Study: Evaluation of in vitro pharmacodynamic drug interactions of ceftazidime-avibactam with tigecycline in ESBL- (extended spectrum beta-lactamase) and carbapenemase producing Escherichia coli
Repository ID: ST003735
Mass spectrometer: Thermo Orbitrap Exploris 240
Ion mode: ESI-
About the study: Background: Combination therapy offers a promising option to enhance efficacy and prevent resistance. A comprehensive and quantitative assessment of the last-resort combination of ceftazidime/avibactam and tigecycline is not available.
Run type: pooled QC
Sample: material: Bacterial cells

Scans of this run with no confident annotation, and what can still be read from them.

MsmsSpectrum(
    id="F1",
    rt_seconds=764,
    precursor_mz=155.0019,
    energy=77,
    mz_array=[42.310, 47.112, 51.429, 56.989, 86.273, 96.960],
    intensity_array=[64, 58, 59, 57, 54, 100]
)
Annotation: The ion is C3H7O5S-. This scan alone may not settle the call. Some main peaks are unassigned, so the spectrum may be mixed.

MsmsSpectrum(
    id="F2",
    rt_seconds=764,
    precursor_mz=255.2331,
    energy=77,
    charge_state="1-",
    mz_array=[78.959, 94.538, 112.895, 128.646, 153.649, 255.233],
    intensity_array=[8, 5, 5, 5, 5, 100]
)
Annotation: The ion is C16H31O2-. This scan alone may not settle the call.

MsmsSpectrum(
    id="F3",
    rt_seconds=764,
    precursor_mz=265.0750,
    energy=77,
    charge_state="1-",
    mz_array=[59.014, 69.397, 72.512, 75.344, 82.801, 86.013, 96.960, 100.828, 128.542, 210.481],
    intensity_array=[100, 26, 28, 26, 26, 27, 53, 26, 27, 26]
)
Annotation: Tentative composition C10H17O6S-. Some main peaks are unassigned, so the spectrum may be mixed.

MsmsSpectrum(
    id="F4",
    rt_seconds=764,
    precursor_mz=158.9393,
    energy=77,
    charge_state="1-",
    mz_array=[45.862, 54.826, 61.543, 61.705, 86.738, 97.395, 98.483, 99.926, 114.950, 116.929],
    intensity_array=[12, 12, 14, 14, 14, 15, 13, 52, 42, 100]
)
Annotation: Likely metal adduct ion.

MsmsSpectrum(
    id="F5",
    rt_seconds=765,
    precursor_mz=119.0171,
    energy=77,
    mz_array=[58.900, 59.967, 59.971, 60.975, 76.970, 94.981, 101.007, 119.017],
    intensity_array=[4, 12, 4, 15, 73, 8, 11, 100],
    annotation=["", "", "", "CHOS- (loss of C3H6O)", "CHO2S- (loss of C3H6)", "", "C4H5OS- (loss of H2O)", "C4H7O2S- (precursor)"]
)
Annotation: Tentative composition C4H7O2S-. Likely class: Sulfonyls.

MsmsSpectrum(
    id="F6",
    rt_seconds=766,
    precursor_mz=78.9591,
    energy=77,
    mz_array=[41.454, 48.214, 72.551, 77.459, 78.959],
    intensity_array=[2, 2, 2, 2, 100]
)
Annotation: Tentative composition CClO2-. This scan alone may not settle the call.

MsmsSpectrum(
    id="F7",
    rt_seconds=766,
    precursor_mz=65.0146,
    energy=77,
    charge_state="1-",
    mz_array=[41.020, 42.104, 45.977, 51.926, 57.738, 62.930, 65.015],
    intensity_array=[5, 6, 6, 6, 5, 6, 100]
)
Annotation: C3HN2-; most likely C3H2N2 as [M-H]-. No structure assigned.

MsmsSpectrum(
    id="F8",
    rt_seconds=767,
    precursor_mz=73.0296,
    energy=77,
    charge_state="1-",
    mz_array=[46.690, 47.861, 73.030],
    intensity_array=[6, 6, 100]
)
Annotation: The ion is C3H5O2-. This scan alone may not settle the call.

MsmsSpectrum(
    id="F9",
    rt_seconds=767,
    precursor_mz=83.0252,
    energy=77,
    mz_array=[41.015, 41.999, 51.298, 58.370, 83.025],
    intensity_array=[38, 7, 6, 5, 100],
    annotation=["", "CNO- (loss of C2H3N)", "", "", "C3H3N2O- (precursor)"]
)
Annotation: C3H3N2O-; most likely C3H4N2O as [M-H]-. No structure assigned.
Ranked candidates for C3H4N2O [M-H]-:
- N-cyanoacetamide, CC(=O)NC#N 35%
- something else 65%

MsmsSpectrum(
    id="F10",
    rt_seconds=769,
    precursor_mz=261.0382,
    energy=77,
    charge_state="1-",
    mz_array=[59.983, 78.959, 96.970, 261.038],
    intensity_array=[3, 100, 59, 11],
    annotation=["", "O3P-", "H2O4P-", "C6H14O9P- (precursor)"]
)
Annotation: [M-H]- of C6H15O9P; a weak lead is Sorbitol-6-phosphate, O=P(O)(O)OCC(O)C(O)C(O)C(O)CO or something close to it.
Ranked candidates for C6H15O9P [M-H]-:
- Sorbitol-6-phosphate, O=P(O)(O)OCC(O)C(O)C(O)C(O)CO 48%
- glucitol 3-phosphate, O=P(O)(O)OC(C(O)CO)C(O)C(O)CO 5%
- something else 47%

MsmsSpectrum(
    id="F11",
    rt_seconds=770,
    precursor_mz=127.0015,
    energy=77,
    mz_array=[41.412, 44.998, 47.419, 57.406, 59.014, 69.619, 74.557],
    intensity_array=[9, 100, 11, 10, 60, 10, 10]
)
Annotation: Probably not a sample metabolite as such: salt cluster ion, C3H4O4Na-.

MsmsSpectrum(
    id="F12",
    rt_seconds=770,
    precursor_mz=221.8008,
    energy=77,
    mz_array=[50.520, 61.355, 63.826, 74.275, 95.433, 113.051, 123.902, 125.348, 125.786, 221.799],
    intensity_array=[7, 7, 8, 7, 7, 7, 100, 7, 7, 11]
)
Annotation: Likely inorganic or metal-containing ion. This scan alone may not settle the call.

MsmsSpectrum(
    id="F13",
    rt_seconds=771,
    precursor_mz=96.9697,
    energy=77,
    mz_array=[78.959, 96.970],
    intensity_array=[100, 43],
    annotation=["CClO2- (loss of H2O)", "CH2ClO3- (precursor)"]
)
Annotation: The ion is CH2ClO3-. This scan alone may not settle the call.
Ranked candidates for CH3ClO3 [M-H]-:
- chloromethanetriol, OC(O)(O)Cl 22%
- something else 78%

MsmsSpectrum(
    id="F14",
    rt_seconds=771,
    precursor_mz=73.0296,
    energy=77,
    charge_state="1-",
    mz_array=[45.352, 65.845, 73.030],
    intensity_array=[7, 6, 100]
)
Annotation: The ion is C3H5O2-. This scan alone may not settle the call.

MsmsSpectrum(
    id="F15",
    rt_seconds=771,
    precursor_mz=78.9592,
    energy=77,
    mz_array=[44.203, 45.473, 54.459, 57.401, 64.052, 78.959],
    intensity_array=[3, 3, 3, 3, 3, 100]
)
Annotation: Tentative composition CClO2-. This scan alone may not settle the call.

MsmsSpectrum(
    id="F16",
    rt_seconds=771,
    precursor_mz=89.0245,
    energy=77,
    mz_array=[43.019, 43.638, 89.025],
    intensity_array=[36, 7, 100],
    annotation=["C2H3O- (loss of CH2O2)", "", "C3H5O3- (precursor)"]
)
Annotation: The ion is C3H5O3-. This scan alone may not settle the call.

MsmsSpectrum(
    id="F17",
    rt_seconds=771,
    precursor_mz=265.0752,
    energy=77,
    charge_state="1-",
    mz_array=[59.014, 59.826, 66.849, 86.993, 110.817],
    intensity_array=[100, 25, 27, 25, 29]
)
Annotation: The ion is C10H17O6S-. This scan alone may not settle the call. Some main peaks are unassigned, so the spectrum may be mixed.

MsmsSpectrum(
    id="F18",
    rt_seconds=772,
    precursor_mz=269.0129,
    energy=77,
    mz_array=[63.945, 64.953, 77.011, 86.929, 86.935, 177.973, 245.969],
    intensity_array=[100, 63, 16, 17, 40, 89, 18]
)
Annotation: Likely inorganic or metal-containing ion.

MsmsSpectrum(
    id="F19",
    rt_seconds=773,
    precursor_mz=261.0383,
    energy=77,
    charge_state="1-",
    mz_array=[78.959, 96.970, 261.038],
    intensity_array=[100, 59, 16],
    annotation=["O3P- metaphosphate", "H2O4P- dihydrogen phosphate", "C6H14O9P- (precursor)"]
)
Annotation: [M-H]- of C6H15O9P, probably Sorbitol-6-phosphate, O=P(O)(O)OCC(O)C(O)C(O)C(O)CO.
Ranked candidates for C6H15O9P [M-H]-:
- Sorbitol-6-phosphate, O=P(O)(O)OCC(O)C(O)C(O)C(O)CO 79%
- something else 21%
